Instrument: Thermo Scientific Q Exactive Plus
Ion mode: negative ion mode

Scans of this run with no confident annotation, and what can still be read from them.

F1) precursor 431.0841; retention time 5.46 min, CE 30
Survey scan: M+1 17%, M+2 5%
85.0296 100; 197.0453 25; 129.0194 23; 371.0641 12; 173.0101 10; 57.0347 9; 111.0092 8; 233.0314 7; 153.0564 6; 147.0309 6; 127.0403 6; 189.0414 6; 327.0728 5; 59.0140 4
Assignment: Ion formula probably C17H19O13-. (p = 0.51).
Peak assignments: m/z 57.0347 C3H5O-; m/z 59.0140 C2H3O2-; m/z 85.0296 C4H5O2-; m/z 111.0092 C5H3O3-; m/z 127.0403 C6H7O3-; m/z 129.0194 C5H5O4-; m/z 147.0309 C5H7O5-; m/z 153.0564 C8H9O3-; m/z 173.0101 C6H5O6-; m/z 189.0414 C7H9O6-; m/z 197.0453 C9H9O5-; m/z 233.0314 C8H9O8-; m/z 327.0728 C14H15O9-; m/z 371.0641 C15H15O11-

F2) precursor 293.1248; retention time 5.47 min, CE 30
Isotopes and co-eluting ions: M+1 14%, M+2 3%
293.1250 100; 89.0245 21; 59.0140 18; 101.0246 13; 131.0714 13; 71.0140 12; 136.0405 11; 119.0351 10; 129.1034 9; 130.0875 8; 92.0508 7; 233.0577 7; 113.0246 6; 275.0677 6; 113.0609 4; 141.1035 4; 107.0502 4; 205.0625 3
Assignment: Ion formula probably C12H21O8-. (p = 0.59).
Peak assignments: m/z 59.0140 C2H3O2-; m/z 71.0140 C3H3O2-; m/z 89.0245 C3H5O3-; m/z 101.0246 C4H5O3-; m/z 107.0502 C7H7O-; m/z 113.0246 C5H5O3-; m/z 113.0609 C6H9O2-; m/z 119.0351 C4H7O4-; m/z 131.0714 C6H11O3-; m/z 293.1250 precursor
Ranked candidates for C12H22O8 [M-H]-: CC1OCCC(OC2OC(CO)C(O)C(O)C2O)C1O: 0.10; OCC1CC(OC2CCC(O)C(CO)O2)C(O)C(O)O1: 0.09; OCC1OC(OCC2OCCC(O)C2O)CC(O)C1O: 0.08; OCC1CC(O)CC(OC2CC(O)C(O)C(CO)O2)O1: 0.07; other: 0.66

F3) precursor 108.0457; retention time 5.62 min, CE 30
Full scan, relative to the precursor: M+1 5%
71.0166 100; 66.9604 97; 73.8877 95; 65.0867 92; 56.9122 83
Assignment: Ion formula C6H6NO-; adduct and structure open. Some main peaks are unassigned, so the spectrum may be mixed.

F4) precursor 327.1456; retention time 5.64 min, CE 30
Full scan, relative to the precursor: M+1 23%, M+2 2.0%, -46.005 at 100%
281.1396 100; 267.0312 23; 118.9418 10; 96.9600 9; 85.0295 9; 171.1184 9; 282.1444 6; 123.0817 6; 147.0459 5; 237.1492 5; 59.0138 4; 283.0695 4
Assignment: Ion formula probably C16H23O7-. (p = 0.86).
Peak assignments: m/z 59.0138 C2H3O2-; m/z 85.0295 C4H5O2-; m/z 123.0817 C8H11O-; m/z 147.0459 C9H7O2-; m/z 171.1184 C13H15-; m/z 237.1492 C14H21O3-; m/z 281.1396 C15H21O5-

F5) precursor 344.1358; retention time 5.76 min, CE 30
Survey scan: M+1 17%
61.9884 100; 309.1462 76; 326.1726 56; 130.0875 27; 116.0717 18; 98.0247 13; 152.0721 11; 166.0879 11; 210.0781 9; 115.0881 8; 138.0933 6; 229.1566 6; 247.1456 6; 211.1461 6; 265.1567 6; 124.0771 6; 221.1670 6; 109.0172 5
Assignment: No annotation.

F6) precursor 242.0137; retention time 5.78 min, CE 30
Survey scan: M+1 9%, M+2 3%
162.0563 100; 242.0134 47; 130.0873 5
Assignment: Precursor loses SO3 to 162.0563. Candidate ion formulas, none certain: C9H8NO5S- 0.85. The first would be C9H9NO5S as [M-H]-.

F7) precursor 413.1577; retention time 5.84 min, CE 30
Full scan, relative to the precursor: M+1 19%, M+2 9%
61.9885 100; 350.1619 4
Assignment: Candidate ion formulas, none certain: C18H25N2O9- 0.77.

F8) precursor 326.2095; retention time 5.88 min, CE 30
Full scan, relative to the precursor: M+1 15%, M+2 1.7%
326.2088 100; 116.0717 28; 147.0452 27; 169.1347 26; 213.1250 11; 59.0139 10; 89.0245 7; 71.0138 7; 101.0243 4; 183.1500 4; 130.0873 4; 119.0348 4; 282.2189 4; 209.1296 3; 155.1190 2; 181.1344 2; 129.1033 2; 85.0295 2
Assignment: Tentatively Ile-Pro-Val, CCC(C)C(N)C(=O)N1CCCC1C(=O)NC(C(=O)O)C(C)C or a related isomer (C16H29N3O4, [M-H]-). (p = 0.50).
Peak assignments: m/z 59.0139 C2H3O2-; m/z 71.0138 C3H3O2-; m/z 85.0295 C4H5O2-; m/z 89.0245 C3H5O3-; m/z 101.0243 C4H5O3-; m/z 116.0717 C5H10NO2-; m/z 119.0348 C4H7O4-; m/z 129.1033 C6H13N2O-; m/z 130.0873 C6H12NO2-; m/z 147.0452 C9H7O2-; m/z 155.1190 C8H15N2O-; m/z 169.1347 C9H17N2O-; m/z 181.1344 C10H17N2O-; m/z 183.1500 C10H19N2O-; m/z 209.1296 C11H17N2O2-; m/z 213.1250 C10H17N2O3-; m/z 282.2189 C15H28N3O2-; m/z 326.2088 precursor
Ranked candidates for C16H29N3O4 [M-H]-: Ile-Pro-Val, CCC(C)C(N)C(=O)N1CCCC1C(=O)NC(C(=O)O)C(C)C: 0.34; Leu-Pro-Val, CC(C)CC(N)C(=O)N1CCCC1C(=O)NC(C(=O)O)C(C)C: 0.07; CCCC(NC(=O)C1CCCN1C(=O)C(N)C(C)CC)C(=O)O (in silico): 0.05; other: 0.54

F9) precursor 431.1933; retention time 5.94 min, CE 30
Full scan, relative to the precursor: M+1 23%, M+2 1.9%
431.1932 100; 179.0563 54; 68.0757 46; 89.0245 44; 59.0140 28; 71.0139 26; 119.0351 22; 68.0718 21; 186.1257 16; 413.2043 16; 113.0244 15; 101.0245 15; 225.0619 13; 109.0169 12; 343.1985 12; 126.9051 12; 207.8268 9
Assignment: C20H31O10-; most likely C20H32O10 as [M-H]-. No structure assigned. (p = 0.74).
Peak assignments: m/z 59.0140 C2H3O2-; m/z 71.0139 C3H3O2-; m/z 89.0245 C3H5O3-; m/z 101.0245 C4H5O3-; m/z 113.0244 C5H5O3-; m/z 119.0351 C4H7O4-; m/z 179.0563 C6H11O6-; m/z 225.0619 C7H13O8-; m/z 431.1932 precursor
Ranked candidates for C19H30O8 [M+HCOO]-: Citroside A, CC(=O)C=C=C1C(C)(C)CC(O)CC1(C)OC1OC(CO)C(O)C(O)C1O: 0.13; Macarangioside D, CC(C=CC1C(CO)=CC(=O)CC1(C)C)OC1OC(CO)C(O)C(O)C1O: 0.09; CC1=CC(=O)CC(C)(C)C1C=CC(CO)OC1OC(CO)C(O)C(O)C1O: 0.05; other: 0.73

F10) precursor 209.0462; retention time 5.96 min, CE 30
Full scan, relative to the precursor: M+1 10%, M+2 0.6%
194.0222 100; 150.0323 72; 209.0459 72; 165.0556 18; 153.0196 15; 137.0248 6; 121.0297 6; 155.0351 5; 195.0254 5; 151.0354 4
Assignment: Tentatively Hydroxyferulic acid, COc1cc(C=CC(=O)O)cc(O)c1O or a related isomer (C10H10O5, [M-H]-). (p = 0.62).
Peak assignments: m/z 121.0297 C7H5O2-; m/z 137.0248 C7H5O3-; m/z 150.0323 C8H6O3-•; m/z 153.0196 C7H5O4-; m/z 155.0351 C7H7O4-; m/z 165.0556 C9H9O3-; m/z 194.0222 C9H6O5-•; m/z 209.0459 precursor
Ranked candidates for C10H10O5 [M-H]-: Hydroxyferulic acid, COc1cc(C=CC(=O)O)cc(O)c1O: 0.46; 2-(3,4-dihydroxy-5-methoxyphenyl)prop-2-enoic acid, C=C(C(=O)O)c1cc(O)c(O)c(OC)c1: 0.06; 2,4-dihydroxy-5-methoxy-cinnamic acid, COc1cc(C=CC(=O)O)c(O)cc1O: 0.04; 3-acetyl-4-hydroxy-5-methoxybenzoic acid, COc1cc(C(=O)O)cc(C(C)=O)c1O: 0.04; other: 0.40

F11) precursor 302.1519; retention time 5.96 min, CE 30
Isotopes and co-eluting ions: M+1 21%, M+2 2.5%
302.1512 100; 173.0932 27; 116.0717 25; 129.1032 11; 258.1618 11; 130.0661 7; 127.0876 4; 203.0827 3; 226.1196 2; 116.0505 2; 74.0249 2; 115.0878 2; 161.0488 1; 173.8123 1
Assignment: [M-H]- of C16H21N3O3; probably tryptophylvaline, CC(C)C(NC(=O)C(N)Cc1c[nH]c2ccccc12)C(=O)O or a near isomer. (p = 0.72).
Peak assignments: m/z 74.0249 C2H4NO2-; m/z 115.0878 C5H11N2O-; m/z 116.0505 C8H6N-; m/z 116.0717 C5H10NO2-; m/z 127.0876 C6H11N2O-; m/z 129.1032 C6H13N2O-; m/z 130.0661 C9H8N-; m/z 173.0932 C7H13N2O3-; m/z 203.0827 C11H11N2O2-; m/z 226.1196 C10H16N3O3-; m/z 258.1618 C15H20N3O-; m/z 302.1512 precursor
Ranked candidates for C16H21N3O3 [M-H]-: tryptophylvaline, CC(C)C(NC(=O)C(N)Cc1c[nH]c2ccccc12)C(=O)O: 0.72; other: 0.28

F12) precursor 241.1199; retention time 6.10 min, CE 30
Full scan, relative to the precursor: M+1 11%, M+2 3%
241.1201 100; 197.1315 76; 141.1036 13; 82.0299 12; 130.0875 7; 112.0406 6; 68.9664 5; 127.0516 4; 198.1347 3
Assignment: C11H17N2O4-; most likely C11H18N2O4 as [M-H]-. No structure assigned.

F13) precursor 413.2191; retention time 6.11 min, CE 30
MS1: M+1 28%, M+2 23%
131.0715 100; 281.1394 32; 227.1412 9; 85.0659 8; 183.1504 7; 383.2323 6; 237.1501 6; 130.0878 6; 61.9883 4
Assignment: Ion formula probably C21H33O8-. (p = 0.51).
Peak assignments: m/z 85.0659 C5H9O-; m/z 131.0715 C6H11O3-; m/z 237.1501 C14H21O3-; m/z 281.1394 C15H21O5-

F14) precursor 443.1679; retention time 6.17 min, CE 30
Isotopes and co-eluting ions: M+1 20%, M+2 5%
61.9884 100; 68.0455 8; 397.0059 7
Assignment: Candidate ion formulas, none certain: C19H27N2O10- 0.48.

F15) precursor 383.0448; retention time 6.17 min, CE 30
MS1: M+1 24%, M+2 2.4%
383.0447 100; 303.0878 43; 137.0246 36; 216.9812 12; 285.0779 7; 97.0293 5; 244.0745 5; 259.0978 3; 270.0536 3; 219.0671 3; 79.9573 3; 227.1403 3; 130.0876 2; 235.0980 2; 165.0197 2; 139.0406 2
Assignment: Tentatively 3'-Methylepicatechin-4'-sulfate, COc1cc(C2Oc3cc(O)cc(O)c3CC2O)ccc1OS(=O)(=O)O or a related isomer (C16H16O9S, [M-H]-). Likely class: Flavonoids. (p = 0.51).
Peak assignments: m/z 97.0293 C5H5O2-; m/z 137.0246 C7H5O3-; m/z 139.0406 C7H7O3-; m/z 165.0197 C8H5O4-; m/z 216.9812 C7H5O6S-; m/z 219.0671 C12H11O4-; m/z 235.0980 C13H15O4-; m/z 244.0745 C14H12O4-•; m/z 259.0978 C15H15O4-; m/z 285.0779 C16H13O5-; m/z 303.0878 C16H15O6-; m/z 383.0447 precursor

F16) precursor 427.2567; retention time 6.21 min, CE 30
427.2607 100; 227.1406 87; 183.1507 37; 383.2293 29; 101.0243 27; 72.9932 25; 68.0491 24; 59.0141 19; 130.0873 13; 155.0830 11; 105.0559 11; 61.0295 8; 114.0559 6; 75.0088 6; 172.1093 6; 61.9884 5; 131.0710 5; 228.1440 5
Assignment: Candidate ion formulas, none certain: C20H35N4O6- 0.42. The spectrum may be mixed.

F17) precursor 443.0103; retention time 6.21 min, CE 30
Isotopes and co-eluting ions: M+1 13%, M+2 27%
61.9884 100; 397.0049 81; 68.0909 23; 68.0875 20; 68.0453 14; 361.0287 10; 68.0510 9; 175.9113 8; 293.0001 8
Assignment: Ion formula C13H20Cl3O10-; adduct and structure open. The selected precursor is its M+2 isotope peak.

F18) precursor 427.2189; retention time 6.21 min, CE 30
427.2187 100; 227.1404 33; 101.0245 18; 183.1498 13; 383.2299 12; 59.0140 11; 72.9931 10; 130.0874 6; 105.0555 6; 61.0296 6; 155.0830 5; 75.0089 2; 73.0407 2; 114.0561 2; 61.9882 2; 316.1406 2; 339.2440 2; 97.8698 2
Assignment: Precursor loses CO2 to 383.2299. Candidate ion formulas, none certain: C19H31N4O7- 0.17. The spectrum may be mixed.

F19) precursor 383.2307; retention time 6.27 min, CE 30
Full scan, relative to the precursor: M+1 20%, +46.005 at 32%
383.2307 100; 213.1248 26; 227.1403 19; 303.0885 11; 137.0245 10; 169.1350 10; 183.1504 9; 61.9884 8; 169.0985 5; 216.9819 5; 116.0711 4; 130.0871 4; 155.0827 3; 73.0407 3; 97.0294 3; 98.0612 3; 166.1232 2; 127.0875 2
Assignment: Ion formula probably C18H31N4O5-. (p = 0.57).
Peak assignments: m/z 73.0407 C2H5N2O-; m/z 97.0294 C5H5O2-; m/z 98.0612 C5H8NO-; m/z 116.0711 C5H10NO2-; m/z 127.0875 C6H11N2O-; m/z 130.0871 C6H12NO2-; m/z 137.0245 C7H5O3-; m/z 155.0827 C7H11N2O2-; m/z 166.1232 C10H16NO-; m/z 169.0985 C8H13N2O2-; m/z 169.1350 C9H17N2O-; m/z 183.1504 C10H19N2O-; m/z 213.1248 C10H17N2O3-; m/z 227.1403 C11H19N2O3-; m/z 383.2307 precursor

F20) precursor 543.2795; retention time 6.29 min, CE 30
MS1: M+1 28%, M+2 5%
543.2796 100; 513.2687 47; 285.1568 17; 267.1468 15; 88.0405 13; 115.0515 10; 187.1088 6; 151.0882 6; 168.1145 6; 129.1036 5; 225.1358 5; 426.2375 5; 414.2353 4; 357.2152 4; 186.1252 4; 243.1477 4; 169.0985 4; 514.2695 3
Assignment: Precursor loses CH2O to 513.2687.

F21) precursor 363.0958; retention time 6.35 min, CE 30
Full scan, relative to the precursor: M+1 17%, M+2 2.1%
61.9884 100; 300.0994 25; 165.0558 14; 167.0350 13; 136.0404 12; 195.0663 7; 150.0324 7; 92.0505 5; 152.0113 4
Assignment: Candidate ion formulas, none certain: C15H15N4O7- 0.24; C13H20N2O8P- 0.19.

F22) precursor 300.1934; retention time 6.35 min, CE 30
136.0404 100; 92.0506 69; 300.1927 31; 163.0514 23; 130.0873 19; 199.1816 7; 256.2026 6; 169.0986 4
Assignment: C14H26N3O4-; most likely C14H27N3O4 as [M-H]-. No structure assigned. A better scan would help confirm this. (p = 0.92) The spectrum may be mixed.
Peak assignments: m/z 92.0506 C6H6N-; m/z 130.0873 C6H12NO2-; m/z 136.0404 C7H6NO2-; m/z 163.0514 C8H7N2O2-; m/z 169.0986 C8H13N2O2-; m/z 199.1816 C11H23N2O-; m/z 256.2026 C13H26N3O2-; m/z 300.1927 precursor

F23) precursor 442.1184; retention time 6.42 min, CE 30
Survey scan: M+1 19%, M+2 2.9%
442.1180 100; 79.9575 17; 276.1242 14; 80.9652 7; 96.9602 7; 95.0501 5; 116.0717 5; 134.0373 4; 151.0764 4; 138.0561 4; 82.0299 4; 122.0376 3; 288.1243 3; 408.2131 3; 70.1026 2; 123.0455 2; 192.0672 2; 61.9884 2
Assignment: Candidate ion formulas, none certain: C19H24NO9S- 0.85. If C19H24NO9S-: main product ions: 288.1243 C16H18NO4-, 276.1242 C15H18NO4-, 192.0672 C10H10NO3-, 151.0764 C9H11O2-, 138.0561 C7H8NO2-, 123.0455 C7H7O2-, 116.0717 C5H10NO2-, 96.9602 HO4S-, 95.0501 C6H7O-, 82.0299 C4H4NO-, 80.9652 HO3S-.

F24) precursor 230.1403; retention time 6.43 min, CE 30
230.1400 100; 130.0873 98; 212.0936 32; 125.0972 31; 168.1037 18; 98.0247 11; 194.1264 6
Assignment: C11H20NO4-; most likely C11H21NO4 as [M-H]-. No structure assigned. (p = 0.87) The spectrum may be mixed.
Peak assignments: m/z 98.0247 C4H4NO2-; m/z 125.0972 C8H13O-; m/z 130.0873 C6H12NO2-; m/z 168.1037 C9H14NO2-; m/z 230.1400 precursor

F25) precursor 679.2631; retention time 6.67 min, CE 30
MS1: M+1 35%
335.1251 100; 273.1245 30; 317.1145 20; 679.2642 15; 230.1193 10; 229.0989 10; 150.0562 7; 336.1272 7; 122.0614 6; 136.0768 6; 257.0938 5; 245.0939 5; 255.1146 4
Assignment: Ion formula probably C31H44NaO15-. Another ion of the same compound would help confirm this. (p = 0.54).
Peak assignments: m/z 245.0939 C16H14NaO-; m/z 257.0938 C17H14NaO-; m/z 317.1145 C19H18NaO3-; m/z 335.1251 C19H20NaO4-; m/z 679.2642 precursor
